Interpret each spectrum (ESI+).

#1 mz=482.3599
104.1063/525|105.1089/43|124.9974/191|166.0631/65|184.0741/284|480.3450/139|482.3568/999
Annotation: Probably LPC O-16:0, C24H52NO6P, as [M+H]+. Confidence 0.89. Observed at 9.5 min.

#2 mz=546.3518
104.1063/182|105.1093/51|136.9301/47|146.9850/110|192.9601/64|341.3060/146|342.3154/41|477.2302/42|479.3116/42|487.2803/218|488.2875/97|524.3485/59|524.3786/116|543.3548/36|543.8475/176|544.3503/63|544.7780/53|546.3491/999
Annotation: Losses from the precursor: C3H9N to 487.2803. Composition C26H54NNaO7P+; not identified further. This ion alone may not settle the call. Observed at 10.3 min.

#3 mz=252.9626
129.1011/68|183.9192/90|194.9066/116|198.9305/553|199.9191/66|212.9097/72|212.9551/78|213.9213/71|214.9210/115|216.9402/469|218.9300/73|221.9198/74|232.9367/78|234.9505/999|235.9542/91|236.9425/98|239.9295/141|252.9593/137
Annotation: Reads as inorganic or metal-containing ion. This scan alone may not settle the call. Confidence 0.75. Observed at 3.7 min.

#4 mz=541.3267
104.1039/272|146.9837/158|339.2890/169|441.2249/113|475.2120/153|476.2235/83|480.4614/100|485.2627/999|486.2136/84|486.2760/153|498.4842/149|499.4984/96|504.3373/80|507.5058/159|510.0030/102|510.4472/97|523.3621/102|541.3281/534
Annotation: Losses from the precursor: C4H8 to 485.2627. Tentative composition C24H50N2O9P+. This ion alone may not settle the call. Confidence 0.57. Observed at 9.5 min.

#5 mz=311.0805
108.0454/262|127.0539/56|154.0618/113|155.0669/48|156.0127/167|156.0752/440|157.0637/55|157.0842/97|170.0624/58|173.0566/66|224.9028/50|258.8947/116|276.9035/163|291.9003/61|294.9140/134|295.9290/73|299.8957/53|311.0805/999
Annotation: [M+H]+ of C12H14N4O4S; best candidate, uncertain: Sulfadimethoxine, COc1cc(NS(=O)(=O)c2ccc(N)cc2)nc(OC)n1. Likely class: Benzene and substituted derivatives. Confidence 0.58. Observed at 6.1 min.
Ranked candidates for C12H14N4O4S [M+H]+: Sulfadimethoxine, COc1cc(NS(=O)(=O)c2ccc(N)cc2)nc(OC)n1 0.58; Sulfadoxine, COc1ncnc(NS(=O)(=O)c2ccc(N)cc2)c1OC 0.13; sulphamoprine, COc1cc(OC)nc(NS(=O)(=O)c2ccc(N)cc2)n1 0.07; not listed 0.22

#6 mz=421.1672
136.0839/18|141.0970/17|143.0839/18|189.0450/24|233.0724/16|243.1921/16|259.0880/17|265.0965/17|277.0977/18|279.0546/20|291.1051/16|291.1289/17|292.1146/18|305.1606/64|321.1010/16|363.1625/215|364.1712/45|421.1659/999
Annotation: No confident match or formula. Observed at 4.3 min.

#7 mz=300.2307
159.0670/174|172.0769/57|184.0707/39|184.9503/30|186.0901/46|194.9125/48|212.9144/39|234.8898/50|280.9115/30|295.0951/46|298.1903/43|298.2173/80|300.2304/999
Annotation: Ion C20H30NO+, likely [M+H]+ of C20H29NO; structure open. Observed at 9.8 min.

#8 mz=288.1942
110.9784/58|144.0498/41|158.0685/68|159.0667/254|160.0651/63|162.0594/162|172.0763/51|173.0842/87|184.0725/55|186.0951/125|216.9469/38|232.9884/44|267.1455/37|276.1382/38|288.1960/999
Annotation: Tentative composition C18H26NO2+. Observed at 8.7 min.

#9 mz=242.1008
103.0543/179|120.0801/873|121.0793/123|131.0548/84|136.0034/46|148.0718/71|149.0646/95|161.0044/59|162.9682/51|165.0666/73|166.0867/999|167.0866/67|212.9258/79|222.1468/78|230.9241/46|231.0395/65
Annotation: Candidate ion formulas, none certain: C11H16NO5+ (score 0.42, explains 45%). Observed at 1.4 min.

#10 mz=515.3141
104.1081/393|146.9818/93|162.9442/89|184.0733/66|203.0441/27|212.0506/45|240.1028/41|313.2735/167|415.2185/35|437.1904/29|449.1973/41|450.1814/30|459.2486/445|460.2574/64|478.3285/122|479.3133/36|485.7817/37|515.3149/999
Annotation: Losses from the precursor: C4H8 to 459.2486. Small ions: 104.1081 C5H14NO+. Often a marker: 104.1081 (choline); isomers are possible. Observed at 9.2 min.

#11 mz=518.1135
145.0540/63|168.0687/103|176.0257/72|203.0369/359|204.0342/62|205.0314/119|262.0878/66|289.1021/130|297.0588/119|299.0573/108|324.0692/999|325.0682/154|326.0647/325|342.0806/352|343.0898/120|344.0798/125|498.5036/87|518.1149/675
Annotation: Losses from the precursor: C6H8O6 to 342.0806. [M+H]+ of C24H21ClFN3O7; a weak lead is 1-hydroxymidazolam beta-glucuronide, O=C(O)C1OC(OCc2ncc3n2-c2ccc(Cl)cc2C(c2ccccc2F)=NC3)C(O)C(O)C1O or something close to it. Likely class: Benzodiazepines. Confidence 0.64. Observed at 5.4 min.
Ranked candidates for C24H21ClFN3O7 [M+H]+: 1-hydroxymidazolam beta-glucuronide, O=C(O)C1OC(OCc2ncc3n2-c2ccc(Cl)cc2C(c2ccccc2F)=NC3)C(O)C(O)C1O 0.64; 4-hydroxymidazolam beta-glucuronide, Cc1ncc2n1-c1ccc(Cl)cc1C(c1ccccc1F)=NC2OC1OC(C(=O)O)C(O)C(O)C1O 0.05; not listed 0.31

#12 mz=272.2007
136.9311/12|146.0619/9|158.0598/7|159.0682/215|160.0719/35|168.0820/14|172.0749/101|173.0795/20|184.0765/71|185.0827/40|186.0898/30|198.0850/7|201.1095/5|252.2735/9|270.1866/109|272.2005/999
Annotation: Candidate ion formulas, none certain: C18H26NO+ (score 0.87, explains 57%). The first would be C18H25NO as [M+H]+. Observed at 8.7 min.

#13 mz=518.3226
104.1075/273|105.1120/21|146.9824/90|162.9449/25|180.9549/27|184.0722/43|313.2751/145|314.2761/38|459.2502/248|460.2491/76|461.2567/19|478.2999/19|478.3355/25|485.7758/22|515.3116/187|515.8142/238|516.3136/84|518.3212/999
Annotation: Losses from the precursor: C3H9N to 459.2502. Tentatively the lipid LPC 16:0 (C24H50NO7P, [M+Na]+). Confidence 0.66. Observed at 9.2 min.

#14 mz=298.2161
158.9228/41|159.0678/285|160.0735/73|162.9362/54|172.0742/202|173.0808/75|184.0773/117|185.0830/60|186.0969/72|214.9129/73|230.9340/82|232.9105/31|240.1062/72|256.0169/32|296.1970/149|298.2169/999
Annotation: Ion C20H28NO+, likely [M+H]+ of C20H27NO; structure open. Observed at 9.1 min.

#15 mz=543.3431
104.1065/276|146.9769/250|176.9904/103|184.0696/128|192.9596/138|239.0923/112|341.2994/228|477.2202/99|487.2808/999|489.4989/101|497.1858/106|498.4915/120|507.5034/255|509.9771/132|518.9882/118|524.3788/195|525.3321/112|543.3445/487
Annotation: Losses from the precursor: H2O to 525.3321, C4H8 to 487.2808. Small ions: 104.1065 C5H14NO+. Often a marker: 104.1065 (choline); isomers are possible. Observed at 10.3 min.

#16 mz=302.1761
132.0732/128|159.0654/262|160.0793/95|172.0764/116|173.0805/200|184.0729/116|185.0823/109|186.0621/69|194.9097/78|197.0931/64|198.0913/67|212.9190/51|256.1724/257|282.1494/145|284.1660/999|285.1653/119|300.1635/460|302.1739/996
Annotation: Losses from the precursor: H2O to 284.1660, CH2O2 to 256.1724. Observed at 6.3 min.

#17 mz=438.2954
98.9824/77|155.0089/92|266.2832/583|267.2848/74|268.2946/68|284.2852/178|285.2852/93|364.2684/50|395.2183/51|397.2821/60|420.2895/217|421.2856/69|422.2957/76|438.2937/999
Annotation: Tentatively the lipid LPE O-16:1 (C21H44NO6P, [M+H]+). This ion alone may not settle the call. Confidence 0.59. Observed at 9.3 min.

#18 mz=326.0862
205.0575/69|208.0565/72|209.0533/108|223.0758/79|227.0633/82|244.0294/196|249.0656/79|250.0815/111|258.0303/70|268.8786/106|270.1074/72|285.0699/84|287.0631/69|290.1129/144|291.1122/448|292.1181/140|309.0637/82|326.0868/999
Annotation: Composition C18H14ClFN3+; not identified further. Observed at 5.9 min.

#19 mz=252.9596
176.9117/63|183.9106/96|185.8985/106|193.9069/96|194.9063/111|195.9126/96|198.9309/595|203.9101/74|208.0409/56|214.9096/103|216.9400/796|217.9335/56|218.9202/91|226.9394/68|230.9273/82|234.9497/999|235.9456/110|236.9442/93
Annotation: Reads as inorganic or metal-containing ion. Confidence 0.80. Observed at 3.6 min.

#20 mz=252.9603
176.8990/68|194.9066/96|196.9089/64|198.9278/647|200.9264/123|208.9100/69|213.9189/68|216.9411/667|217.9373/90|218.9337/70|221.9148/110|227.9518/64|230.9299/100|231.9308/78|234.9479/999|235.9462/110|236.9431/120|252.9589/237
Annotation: Reads as inorganic or metal-containing ion. Confidence 0.80. Observed at 3.6 min.

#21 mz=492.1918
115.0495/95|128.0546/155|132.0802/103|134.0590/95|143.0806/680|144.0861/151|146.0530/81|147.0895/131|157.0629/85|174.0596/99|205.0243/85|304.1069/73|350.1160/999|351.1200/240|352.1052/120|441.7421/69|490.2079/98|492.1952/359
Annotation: Likely CCN1CCN(C(=O)NC(C(=O)NCC2NC(C(=O)O)C(C)(C)S2)c2ccccc2)C(=O)C1=O (C22H29N5O6S, [M+H]+). Likely class: Carboxylic acids and derivatives. Confidence 0.73. Observed at 5.4 min.
Ranked candidates for C22H29N5O6S [M+H]+: CCN1CCN(C(=O)NC(C(=O)NCC2NC(C(=O)O)C(C)(C)S2)c2ccccc2)C(=O)C1=O 0.73; not listed 0.27

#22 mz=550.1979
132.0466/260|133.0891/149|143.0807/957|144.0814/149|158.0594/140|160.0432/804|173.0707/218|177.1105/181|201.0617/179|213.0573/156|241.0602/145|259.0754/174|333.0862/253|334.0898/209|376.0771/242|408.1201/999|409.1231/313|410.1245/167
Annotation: Tentative composition C24H32N5O8S+. Confidence 0.56. Observed at 6.3 min.
Ranked candidates for C24H31N5O8S [M+H]+: CCN1CCN(C(=O)NC(C(=O)NC(C(=O)OC)C2NC(C(=O)O)C(C)(C)S2)c2ccccc2)C(=O)C1=O 0.09; CCN1CCN(C(=O)NC(C(=O)NC(C(=O)O)C2NC(C(=O)OC)C(C)(C)S2)c2ccccc2)C(=O)C1=O (in silico) 0.05; not listed 0.86

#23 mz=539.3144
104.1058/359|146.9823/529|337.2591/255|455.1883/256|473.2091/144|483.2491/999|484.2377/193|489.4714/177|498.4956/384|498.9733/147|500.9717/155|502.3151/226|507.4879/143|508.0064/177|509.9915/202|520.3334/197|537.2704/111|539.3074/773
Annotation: Losses from the precursor: C4H8 to 483.2491. Small ions: 104.1058 C5H14NO+. Often a marker: 104.1058 (choline); isomers are possible. Observed at 8.9 min.

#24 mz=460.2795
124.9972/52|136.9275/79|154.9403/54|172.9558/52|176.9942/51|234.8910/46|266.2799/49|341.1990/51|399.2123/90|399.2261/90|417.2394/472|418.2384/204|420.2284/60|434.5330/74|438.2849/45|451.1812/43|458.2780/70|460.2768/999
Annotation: Tentatively the lipid LPE O-16:1 (C21H44NO6P, [M+Na]+). Observed at 9.4 min.

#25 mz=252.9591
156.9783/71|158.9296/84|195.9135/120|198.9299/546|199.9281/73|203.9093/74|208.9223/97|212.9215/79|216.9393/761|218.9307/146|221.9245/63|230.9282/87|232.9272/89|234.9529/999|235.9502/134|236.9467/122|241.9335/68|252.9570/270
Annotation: Reads as inorganic or metal-containing ion. Confidence 0.80. Observed at 0.6 min.

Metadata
Source given for the study: Mus musculus
Mass spectrometer: maXis 4G
Clinical group: diseased lung
Material: lung tissue
Study: Subset of metabolome from diseased human lung for protocol example
Keywords: diseased human lung metabolome
